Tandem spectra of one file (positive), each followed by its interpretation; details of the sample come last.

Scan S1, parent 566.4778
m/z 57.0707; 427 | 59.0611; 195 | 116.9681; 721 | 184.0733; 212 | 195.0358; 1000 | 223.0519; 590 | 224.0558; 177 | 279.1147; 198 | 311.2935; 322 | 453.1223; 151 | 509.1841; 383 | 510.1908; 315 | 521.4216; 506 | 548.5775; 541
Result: Ion C34H64NO5+, likely [M+NH4]+ of C34H60O5; structure open. Elutes at 6.9 min.

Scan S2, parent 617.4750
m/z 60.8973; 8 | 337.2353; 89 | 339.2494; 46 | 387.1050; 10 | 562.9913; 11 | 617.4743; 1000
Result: Tentative composition C36H66NaO6+. Elutes at 6.9 min.
Peak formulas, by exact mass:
- m/z 617.4743 C36H66NaO6+ precursor
- m/z 337.2353 C18H34NaO4+

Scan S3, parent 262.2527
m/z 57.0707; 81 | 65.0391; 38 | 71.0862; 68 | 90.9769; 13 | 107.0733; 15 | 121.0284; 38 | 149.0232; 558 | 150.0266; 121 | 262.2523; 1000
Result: Tentative composition C18H32N+. Possibly formed in the source. Elutes at 6.9 min.

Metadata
Sample origin: Homo sapiens
Mass spectrometer: Q-Exactive MS
Study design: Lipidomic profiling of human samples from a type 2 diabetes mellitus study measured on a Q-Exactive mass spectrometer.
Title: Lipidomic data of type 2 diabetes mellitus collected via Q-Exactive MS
